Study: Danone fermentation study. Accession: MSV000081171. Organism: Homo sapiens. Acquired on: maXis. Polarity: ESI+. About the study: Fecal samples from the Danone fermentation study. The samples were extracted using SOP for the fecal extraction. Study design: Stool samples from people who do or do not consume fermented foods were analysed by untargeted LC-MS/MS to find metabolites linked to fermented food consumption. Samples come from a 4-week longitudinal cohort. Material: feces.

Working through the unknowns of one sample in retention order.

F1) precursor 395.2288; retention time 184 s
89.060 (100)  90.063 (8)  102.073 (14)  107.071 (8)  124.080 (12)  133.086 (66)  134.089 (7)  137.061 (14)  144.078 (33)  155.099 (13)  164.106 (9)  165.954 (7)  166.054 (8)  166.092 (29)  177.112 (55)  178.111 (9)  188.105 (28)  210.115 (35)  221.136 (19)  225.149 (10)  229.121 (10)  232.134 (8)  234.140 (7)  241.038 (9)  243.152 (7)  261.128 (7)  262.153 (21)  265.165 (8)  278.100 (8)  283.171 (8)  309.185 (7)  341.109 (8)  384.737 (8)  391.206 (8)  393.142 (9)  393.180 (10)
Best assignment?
By mass alone: 133.086 C6H13O3+, 107.071 C4H11O3+, 89.060 C4H9O2+. Ranked ion formulas (unconfirmed): C19H31N4O5+, score 0.15.

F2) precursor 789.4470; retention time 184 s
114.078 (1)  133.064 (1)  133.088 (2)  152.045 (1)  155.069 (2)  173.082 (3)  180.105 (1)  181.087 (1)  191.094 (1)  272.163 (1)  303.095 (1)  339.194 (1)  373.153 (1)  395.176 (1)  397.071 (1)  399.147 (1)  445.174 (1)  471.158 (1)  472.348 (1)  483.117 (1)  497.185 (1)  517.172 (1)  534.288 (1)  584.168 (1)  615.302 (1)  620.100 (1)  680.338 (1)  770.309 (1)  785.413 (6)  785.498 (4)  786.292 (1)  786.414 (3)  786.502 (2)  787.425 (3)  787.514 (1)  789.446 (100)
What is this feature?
Ion formula probably C34H70NaO18+. This ion alone may not settle the call.

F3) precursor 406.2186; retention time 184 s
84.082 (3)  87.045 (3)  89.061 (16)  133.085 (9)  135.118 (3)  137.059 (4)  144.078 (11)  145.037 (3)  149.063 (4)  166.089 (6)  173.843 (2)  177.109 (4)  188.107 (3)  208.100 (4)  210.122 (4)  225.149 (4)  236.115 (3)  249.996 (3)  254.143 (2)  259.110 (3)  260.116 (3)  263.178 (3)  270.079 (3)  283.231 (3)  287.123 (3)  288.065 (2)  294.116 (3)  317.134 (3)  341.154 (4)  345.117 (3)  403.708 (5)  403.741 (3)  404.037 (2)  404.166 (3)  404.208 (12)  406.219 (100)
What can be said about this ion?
Ion formula probably C20H33NNaO6+. This ion alone may not settle the call.

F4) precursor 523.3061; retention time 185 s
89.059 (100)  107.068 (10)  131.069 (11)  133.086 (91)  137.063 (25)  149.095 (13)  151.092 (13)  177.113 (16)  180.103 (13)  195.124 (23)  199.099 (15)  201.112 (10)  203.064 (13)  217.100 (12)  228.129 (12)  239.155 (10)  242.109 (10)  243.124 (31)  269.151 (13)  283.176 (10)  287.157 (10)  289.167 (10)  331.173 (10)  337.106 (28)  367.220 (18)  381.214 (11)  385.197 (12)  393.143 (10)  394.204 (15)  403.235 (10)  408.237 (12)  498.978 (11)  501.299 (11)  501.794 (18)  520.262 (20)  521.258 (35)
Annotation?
By mass alone: 133.086 C6H13O3+, 89.059 C4H9O2+.

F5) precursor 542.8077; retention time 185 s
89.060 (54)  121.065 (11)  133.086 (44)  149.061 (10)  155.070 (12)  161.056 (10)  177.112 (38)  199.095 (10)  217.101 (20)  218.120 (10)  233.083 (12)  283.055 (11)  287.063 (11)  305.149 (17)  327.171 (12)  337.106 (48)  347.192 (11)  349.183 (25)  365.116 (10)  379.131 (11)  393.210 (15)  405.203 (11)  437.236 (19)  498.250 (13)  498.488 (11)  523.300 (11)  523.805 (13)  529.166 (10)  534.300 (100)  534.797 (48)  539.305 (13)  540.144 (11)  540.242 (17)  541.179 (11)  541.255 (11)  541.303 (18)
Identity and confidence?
By mass alone: 133.086 C6H13O3+, 121.065 C8H9O+, 89.060 C4H9O2+.

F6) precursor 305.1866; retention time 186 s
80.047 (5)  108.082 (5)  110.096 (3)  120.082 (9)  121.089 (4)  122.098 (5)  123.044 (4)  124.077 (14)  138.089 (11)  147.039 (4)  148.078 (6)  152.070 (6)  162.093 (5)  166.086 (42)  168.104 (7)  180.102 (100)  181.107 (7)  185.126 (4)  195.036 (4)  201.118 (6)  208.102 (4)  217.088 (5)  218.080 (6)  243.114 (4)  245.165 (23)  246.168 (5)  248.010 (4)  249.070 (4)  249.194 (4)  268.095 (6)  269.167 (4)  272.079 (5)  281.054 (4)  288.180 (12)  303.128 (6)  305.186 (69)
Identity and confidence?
C17H25N2O3+; most likely C17H24N2O3 as [M+H]+. No structure assigned. A better scan would help confirm this. Confidence 0.75.
Peaks: 305.186 precursor | 245.165 C15H21N2O+ (loss of C2H4O2) | 180.102 C10H14NO2+ (loss of C7H11NO) | 166.086 C9H12NO2+ (loss of C8H13NO) | 124.077 C7H10NO+ (loss of C10H15NO2) | 120.082 C8H10N+ (loss of C9H15NO3)

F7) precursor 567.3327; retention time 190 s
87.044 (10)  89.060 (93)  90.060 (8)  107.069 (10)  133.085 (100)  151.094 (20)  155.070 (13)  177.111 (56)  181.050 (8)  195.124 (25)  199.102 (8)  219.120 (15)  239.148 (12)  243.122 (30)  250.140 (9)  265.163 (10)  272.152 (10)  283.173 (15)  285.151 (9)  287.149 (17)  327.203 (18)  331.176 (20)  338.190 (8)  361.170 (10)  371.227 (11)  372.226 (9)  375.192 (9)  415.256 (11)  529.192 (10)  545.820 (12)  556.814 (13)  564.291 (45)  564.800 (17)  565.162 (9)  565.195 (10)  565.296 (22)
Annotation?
By mass alone: 89.060 C4H9O2+, 87.044 C4H7O2+.

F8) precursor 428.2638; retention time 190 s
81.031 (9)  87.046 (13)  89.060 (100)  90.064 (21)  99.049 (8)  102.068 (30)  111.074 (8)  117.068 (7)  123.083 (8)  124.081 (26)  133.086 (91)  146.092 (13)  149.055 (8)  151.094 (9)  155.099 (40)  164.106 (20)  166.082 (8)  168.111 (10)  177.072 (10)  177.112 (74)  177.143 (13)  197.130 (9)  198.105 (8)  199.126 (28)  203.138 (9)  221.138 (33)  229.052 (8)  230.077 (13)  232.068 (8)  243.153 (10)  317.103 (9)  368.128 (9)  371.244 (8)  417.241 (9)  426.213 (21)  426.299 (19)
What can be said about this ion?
Ion formula probably C22H38NO7+. A better scan would help confirm this. Confidence 0.81.
Peaks: 221.138 C10H21O5+ | 177.112 C8H17O4+ | 133.086 C6H13O3+ | 89.060 C4H9O2+

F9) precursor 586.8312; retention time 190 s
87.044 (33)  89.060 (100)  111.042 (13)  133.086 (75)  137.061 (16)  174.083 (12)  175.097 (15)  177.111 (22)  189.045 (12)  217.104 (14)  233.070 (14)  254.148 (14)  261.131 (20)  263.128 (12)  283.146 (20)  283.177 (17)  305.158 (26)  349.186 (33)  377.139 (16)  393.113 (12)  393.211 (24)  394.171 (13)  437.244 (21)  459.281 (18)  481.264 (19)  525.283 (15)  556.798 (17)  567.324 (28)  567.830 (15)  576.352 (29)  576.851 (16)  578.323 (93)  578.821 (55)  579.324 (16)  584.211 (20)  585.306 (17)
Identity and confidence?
By mass alone: 133.086 C6H13O3+, 89.060 C4H9O2+, 87.044 C4H7O2+.

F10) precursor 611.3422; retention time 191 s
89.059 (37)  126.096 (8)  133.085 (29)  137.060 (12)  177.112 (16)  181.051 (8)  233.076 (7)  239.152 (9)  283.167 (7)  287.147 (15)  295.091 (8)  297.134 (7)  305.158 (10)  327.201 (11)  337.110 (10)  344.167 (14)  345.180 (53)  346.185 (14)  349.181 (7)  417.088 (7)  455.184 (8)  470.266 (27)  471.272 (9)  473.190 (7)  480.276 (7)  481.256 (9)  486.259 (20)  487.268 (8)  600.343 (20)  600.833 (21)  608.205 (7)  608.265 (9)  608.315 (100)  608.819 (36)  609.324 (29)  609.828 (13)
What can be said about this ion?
Ion formula probably C33H47N4O7+. A better scan would help confirm this.

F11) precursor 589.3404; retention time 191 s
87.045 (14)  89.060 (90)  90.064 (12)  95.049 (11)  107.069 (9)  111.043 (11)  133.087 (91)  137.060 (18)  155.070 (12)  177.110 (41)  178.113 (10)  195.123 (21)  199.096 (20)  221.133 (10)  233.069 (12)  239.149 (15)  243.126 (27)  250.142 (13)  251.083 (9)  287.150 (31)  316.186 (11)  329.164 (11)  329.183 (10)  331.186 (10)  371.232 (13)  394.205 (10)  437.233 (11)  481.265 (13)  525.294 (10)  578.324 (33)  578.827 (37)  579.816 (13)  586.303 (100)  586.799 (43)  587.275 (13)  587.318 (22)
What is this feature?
Ion formula probably C26H53O14+. A better scan would help confirm this.

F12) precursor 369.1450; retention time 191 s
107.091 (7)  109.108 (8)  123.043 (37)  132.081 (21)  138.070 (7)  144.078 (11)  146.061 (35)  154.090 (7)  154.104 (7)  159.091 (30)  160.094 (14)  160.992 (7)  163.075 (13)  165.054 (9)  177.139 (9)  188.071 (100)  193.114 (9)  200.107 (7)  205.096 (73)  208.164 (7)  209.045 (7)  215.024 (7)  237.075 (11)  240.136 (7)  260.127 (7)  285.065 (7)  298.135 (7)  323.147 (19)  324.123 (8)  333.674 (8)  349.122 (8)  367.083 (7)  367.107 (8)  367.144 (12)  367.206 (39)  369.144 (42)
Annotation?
C20H21N2O5+; most likely C20H20N2O5 as [M+H]+. No structure assigned. Class: Carboxylic acids and derivatives. Confidence 0.81.
Peaks: 369.144 precursor | 324.123 C19H18NO4+ (loss of CH3NO) | 209.045 C10H9O5+ (loss of C10H12N2) | 200.107 C13H14NO+ (loss of C7H7NO4) | 188.071 C11H10NO2+ (loss of C9H11NO3) | 165.054 C9H9O3+ | 163.075 C10H11O2+ | 159.091 C10H11N2+ | 132.081 C9H10N+ | 123.043 C7H7O2+
Ranked candidates for C20H20N2O5 [M+H]+: O=C(CCc1ccc(O)c(O)c1)NC(Cc1c[nH]c2ccccc12)C(=O)O (in silico) (0.11) | O=C(CCc1cc(O)ccc1O)NC(Cc1c[nH]c2ccccc12)C(=O)O (in silico) (0.03) | other (0.86)

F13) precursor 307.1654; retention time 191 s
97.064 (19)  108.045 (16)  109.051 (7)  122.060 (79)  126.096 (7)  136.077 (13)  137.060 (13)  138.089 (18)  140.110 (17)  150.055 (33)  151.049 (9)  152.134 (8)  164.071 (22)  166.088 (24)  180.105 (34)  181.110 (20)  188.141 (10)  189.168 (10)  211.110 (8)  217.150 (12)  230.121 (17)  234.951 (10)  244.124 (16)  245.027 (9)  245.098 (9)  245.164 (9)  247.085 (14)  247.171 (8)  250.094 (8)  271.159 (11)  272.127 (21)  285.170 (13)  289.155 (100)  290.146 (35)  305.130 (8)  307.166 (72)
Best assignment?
C16H23N2O4+; most likely C16H22N2O4 as [M+H]+. No structure assigned. Confidence 0.74.
Peaks: 307.166 precursor | 289.155 C16H21N2O3+ (loss of H2O) | 181.110 C10H15NO2+• | 164.071 C9H10NO2+ (loss of C7H13NO2) | 151.049 C7H7N2O2+ (loss of C9H16O2) | 150.055 C8H8NO2+ (loss of C8H15NO2) | 137.060 C8H9O2+ (loss of C8H14N2O2) | 122.060 C7H8NO+ (loss of C9H15NO3) | 108.045 C6H6NO+ (loss of C10H17NO3) | 97.064 C6H9O+

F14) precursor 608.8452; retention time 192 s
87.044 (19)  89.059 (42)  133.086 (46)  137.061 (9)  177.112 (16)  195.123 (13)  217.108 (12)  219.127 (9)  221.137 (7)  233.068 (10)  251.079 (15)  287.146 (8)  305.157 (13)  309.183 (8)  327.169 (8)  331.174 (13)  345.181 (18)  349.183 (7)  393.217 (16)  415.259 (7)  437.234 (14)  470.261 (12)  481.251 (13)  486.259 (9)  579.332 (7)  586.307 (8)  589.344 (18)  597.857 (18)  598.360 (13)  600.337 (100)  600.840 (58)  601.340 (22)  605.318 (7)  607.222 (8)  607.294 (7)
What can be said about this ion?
By mass alone: 133.086 C6H13O3+, 89.059 C4H9O2+, 87.044 C4H7O2+.

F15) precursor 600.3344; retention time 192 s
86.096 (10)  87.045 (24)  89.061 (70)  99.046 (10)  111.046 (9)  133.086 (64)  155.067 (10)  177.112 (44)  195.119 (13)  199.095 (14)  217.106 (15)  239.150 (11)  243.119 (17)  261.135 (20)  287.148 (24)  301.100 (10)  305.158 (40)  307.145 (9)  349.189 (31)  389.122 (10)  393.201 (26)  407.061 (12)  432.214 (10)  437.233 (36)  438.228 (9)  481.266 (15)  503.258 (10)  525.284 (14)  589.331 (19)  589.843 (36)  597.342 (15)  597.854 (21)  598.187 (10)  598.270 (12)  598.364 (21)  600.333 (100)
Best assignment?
By mass alone: 133.086 C6H13O3+, 86.096 C5H12N+.

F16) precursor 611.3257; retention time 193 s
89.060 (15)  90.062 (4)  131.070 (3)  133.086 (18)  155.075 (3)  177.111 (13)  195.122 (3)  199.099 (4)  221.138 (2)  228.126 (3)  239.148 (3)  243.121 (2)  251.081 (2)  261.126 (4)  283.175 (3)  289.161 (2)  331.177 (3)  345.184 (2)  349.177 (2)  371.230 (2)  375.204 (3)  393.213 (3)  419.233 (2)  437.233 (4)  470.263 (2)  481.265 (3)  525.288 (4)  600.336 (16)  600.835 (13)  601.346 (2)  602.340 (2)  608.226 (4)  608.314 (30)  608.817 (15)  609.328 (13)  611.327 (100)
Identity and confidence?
Ion formula probably C26H52NaO14+. This ion alone may not settle the call.
